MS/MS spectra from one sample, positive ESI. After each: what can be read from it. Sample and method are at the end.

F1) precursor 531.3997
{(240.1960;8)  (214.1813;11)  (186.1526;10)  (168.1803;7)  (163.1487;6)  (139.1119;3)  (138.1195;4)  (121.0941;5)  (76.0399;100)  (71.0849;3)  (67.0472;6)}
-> Low-mass fragments fit 163.1487 C12H19+, 76.0399 C2H6NO2+. Observed at 22.5 min.

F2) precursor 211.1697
{(175.1471;15)[C13H19+]  (165.0900;11)  (133.1017;18)[C10H13+]  (123.0783;4)  (119.0780;4)  (111.1174;7)[C8H15+]  (111.0768;5)  (109.1033;7)  (109.0542;11)  (107.0820;9)  (97.0627;9)  (95.0858;100)[C7H11+]  (93.0712;12)  (85.0639;9)[C5H9O+]  (83.0831;17)  (81.1078;3)  (81.0675;25)  (71.0424;4)  (69.0683;40)  (67.0534;71)[C5H7+]  (55.0541;10)[C4H7+]}
-> Ion formula C13H23O2+; adduct and structure open. This scan alone may not settle the call. (p = 0.98). Observed at 22.5 min.

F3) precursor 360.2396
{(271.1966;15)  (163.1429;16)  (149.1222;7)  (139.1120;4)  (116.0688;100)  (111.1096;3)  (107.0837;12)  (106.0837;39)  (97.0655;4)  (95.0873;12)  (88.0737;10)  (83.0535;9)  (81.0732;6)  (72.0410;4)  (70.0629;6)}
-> Ion formula C18H34NO6+; adduct and structure open. This scan alone may not settle the call. Observed at 22.7 min.

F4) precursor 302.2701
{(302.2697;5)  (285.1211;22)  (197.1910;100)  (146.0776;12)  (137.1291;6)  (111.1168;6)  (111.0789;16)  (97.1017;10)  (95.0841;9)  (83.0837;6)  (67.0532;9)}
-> Best ion formula, uncertain: C17H36NO3+. This scan alone may not settle the call. Observed at 22.8 min.

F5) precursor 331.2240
{(238.1892;5)  (181.1629;18)  (163.1373;2)  (151.0355;3)  (133.0599;28)[C4H9N2O3+]  (123.1135;4)  (121.0996;3)  (119.0875;2)  (107.0990;2)  (107.0827;3)  (88.0411;7)  (87.0547;50)[C3H7N2O+]  (83.0825;7)  (81.0707;2)  (76.0400;100)[C2H6NO2+]  (69.0722;7)  (57.0725;12)  (55.0179;6)[C3H3O+]}
-> C16H31N2O5+; most likely C16H30N2O5 as [M+H]+. No structure assigned. Class: Carboxylic acids and derivatives. This scan alone may not settle the call. (p = 0.92). Observed at 22.8 min.
Ranked candidates for C16H30N2O5 [M+H]+: CCCCCCCCCC(O)CC(=O)NCC(=O)NCC(=O)O (in silico) 0.18 | something else 0.82

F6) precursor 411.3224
{(375.2832;6)  (235.1571;3)  (227.2119;6)[C13H27N2O+]  (212.1650;4)  (210.1848;100)[C13H24NO+]  (209.1947;3)  (199.1778;7)  (196.1687;18)[C12H22NO+]  (195.8850;2)  (193.1624;4)  (182.1532;21)[C11H20NO+]  (180.1426;3)  (168.1426;4)  (163.1548;3)  (141.0896;7)[C8H13O2+]  (100.1060;5)  (97.0622;3)  (93.0696;6)[C7H9+]  (89.0597;7)  (83.0837;11)  (70.0629;5)  (67.0516;7)  (57.0674;14)  (56.0462;8)  (55.0568;2)}
-> Best ion formula, uncertain: C23H43N2O4+. (p = 0.83). Observed at 22.8 min.

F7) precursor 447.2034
{(281.1785;28)  (152.0791;5)  (133.0646;100)[C9H9O+]  (105.0624;21)  (71.0574;6)}
-> Best ion formula, uncertain: C24H31O8+. This scan alone may not settle the call. (p = 0.75). Observed at 23.1 min.

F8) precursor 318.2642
{(197.1906;100)[C13H25O+]  (183.1103;7)  (155.1518;12)  (137.1243;3)  (136.1184;8)  (129.0507;3)  (123.1152;2)  (122.0795;5)  (111.0779;4)  (111.0412;13)  (95.0826;14)  (81.0708;5)  (71.0896;4)  (71.0488;9)[C4H7O+]  (69.0687;15)[C5H9+]  (67.0550;11)[C5H7+]  (57.0688;12)[C4H9+]  (55.0532;3)}
-> Best ion formula, uncertain: C17H36NO4+. (p = 0.64). Observed at 23.5 min.

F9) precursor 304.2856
{(304.2858;32)[precursor]  (286.2753;19)  (122.0847;2)  (118.0867;100)[C5H12NO2+]  (106.0869;16)[C4H12NO2+]  (102.0911;5)[C5H12NO+]  (97.1018;5)[C7H13+]  (88.0738;7)  (83.0825;3)  (74.0614;8)  (69.0669;15)  (56.0390;2)  (55.0546;6)[C4H7+]}
-> Best ion formula, uncertain: C17H38NO3+. This scan alone may not settle the call. (p = 0.72). Observed at 23.5 min.

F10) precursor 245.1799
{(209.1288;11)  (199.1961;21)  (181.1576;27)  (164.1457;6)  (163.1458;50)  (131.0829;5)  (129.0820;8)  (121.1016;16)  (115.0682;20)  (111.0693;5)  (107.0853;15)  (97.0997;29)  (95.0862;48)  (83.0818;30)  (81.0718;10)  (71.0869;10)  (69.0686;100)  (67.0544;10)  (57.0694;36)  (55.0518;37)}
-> Low-mass fragments fit 95.0862 C7H11+, 67.0544 C5H7+. Observed at 23.5 min.

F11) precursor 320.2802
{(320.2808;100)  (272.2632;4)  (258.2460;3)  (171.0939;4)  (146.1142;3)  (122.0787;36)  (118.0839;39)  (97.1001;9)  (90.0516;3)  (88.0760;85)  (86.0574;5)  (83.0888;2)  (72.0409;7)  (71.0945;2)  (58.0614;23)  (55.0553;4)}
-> Best ion formula, uncertain: C17H38NO4+. The call may need more than this one scan. Observed at 23.8 min.

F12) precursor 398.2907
{(380.2909;3)  (362.2648;7)  (211.0910;7)  (208.1687;2)  (181.1617;7)  (172.8426;2)  (172.1309;75)  (171.8418;3)  (154.1219;100)[C9H16NO+]  (152.9389;3)  (137.0905;2)  (136.1077;4)  (135.0811;2)  (125.0966;6)[C8H13O+]  (110.0877;2)  (109.1008;35)[C8H13+]  (95.0816;6)  (93.0684;6)  (91.0508;2)  (87.0449;2)  (83.0825;4)  (69.0701;10)[C5H9+]  (57.0295;4)  (56.0491;17)[C3H6N+]  (55.0534;4)[C4H7+]}
-> Best ion formula, uncertain: C22H40NO5+. This scan alone may not settle the call. (p = 0.85). Observed at 23.8 min.

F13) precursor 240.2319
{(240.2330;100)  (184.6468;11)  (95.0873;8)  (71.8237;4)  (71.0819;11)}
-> Best ion formula, uncertain: C15H30NO+. This scan alone may not settle the call. Observed at 23.8 min.

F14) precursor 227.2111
{(210.1855;100)[C13H24NO+]  (180.8652;5)  (121.0541;9)  (95.0869;5)  (83.0851;23)[C6H11+]  (81.0675;19)  (70.0648;5)[C4H8N+]  (69.0653;4)  (69.0311;5)  (55.0506;7)}
-> C13H27N2O+; most likely C13H26N2O as [M+H]+. No structure assigned. This scan alone may not settle the call. (p = 0.78). Observed at 23.9 min.

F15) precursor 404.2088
{(263.0911;3)  (253.1866;3)  (157.1182;7)  (121.0640;16)[C8H9O+]  (111.0358;3)  (105.0692;100)[C8H9+]  (99.0477;11)  (93.0663;12)[C2H9N2O2+]  (91.0520;14)  (88.0782;11)  (85.0265;3)  (71.0458;7)  (61.0253;6)  (55.0537;17)[C4H7+]}
-> Best ion formula, uncertain: C23H26N5O2+. (p = 0.53). Observed at 24.2 min.
Ranked candidates for C23H27N5O3 [M+H-H2O]+: Prazobind, COc1cc2nc(N3CCN(C(=O)C4=CC5C=CC4CC5)CC3)nc(N)c2cc1OC 0.30 | something else 0.70

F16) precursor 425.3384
{(390.2754;7)  (389.3189;7)  (362.3130;6)  (242.1961;8)  (227.2108;14)[C13H27N2O+]  (210.1855;67)[C13H24NO+]  (196.1640;8)  (182.1535;100)[C11H20NO+]  (180.1750;16)[C12H22N+]  (153.1152;9)  (147.1168;3)  (137.1348;8)  (135.1063;5)  (97.0667;9)  (95.0862;5)[C7H11+]  (93.0724;14)  (91.0577;7)  (83.0854;8)[C6H11+]  (81.0725;16)  (67.0489;9)  (57.0336;3)  (56.0455;4)  (55.9676;5)}
-> Best ion formula, uncertain: C24H45N2O4+. (p = 0.80). Observed at 24.2 min.
Ranked candidates for C24H44N2O4 [M+H]+: CC(C)NCC1CCC(C(=O)C(C)(C)NC(C(=O)O)C(C)(C)CC(C)(C)C=O)CC1 0.12 | something else 0.88

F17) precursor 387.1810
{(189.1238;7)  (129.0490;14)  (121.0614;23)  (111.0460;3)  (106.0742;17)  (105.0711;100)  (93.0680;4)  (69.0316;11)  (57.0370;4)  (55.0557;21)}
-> Ion formula C22H27O6+; adduct and structure open. This scan alone may not settle the call. Observed at 24.3 min.

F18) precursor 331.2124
{(296.0715;4)  (277.1786;8)[C17H25O3+]  (195.0981;6)  (171.0993;18)  (153.0867;4)  (148.1113;4)  (143.1081;5)  (135.0773;12)  (125.8699;9)  (125.0938;100)  (118.0770;6)  (111.0815;9)  (107.0850;12)[C8H11+]  (101.8763;4)  (101.0927;7)  (97.1008;83)[C7H13+]  (93.0691;10)[C7H9+]  (83.0846;93)[C6H11+]  (83.0464;32)  (79.0498;17)  (73.0568;9)  (69.0648;5)  (67.0534;29)[C5H7+]  (57.0714;11)  (55.0532;36)[C4H7+]  (55.0161;40)}
-> C17H31O6+; most likely C17H30O6 as [M+H]+. No structure assigned. This scan alone may not settle the call. (p = 0.71). Observed at 24.4 min.

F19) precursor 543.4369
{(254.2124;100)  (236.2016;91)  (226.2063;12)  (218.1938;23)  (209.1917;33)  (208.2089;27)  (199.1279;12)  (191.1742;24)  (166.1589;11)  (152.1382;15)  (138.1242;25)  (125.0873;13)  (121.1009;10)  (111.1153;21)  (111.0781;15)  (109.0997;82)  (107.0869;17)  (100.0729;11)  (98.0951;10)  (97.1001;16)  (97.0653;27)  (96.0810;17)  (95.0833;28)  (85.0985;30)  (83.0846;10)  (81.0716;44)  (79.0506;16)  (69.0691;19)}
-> Best ion formula, uncertain: C30H59N2O6+. This scan alone may not settle the call. Observed at 24.4 min.

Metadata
Mass spectrometer: 6530A Q-TOF LC/MS
Preparation in this study: Cells washed with PBS, extracted with methanol:acetonitrile:ethyl acetate (1:1:1) by sonication, resuspended in water:acetonitrile 80:20. Nano-LC C18 with Q-TOF 6530 in positive mode, data-dependent MS2.
Run details: run type: pooled QC
Data set: Vibrio cholerae in planktonic and biofilm growth modes exposed to Ag nanoparticles
Tags: vibrio cholerae, silver nanoparticles, planktonic, biofilm
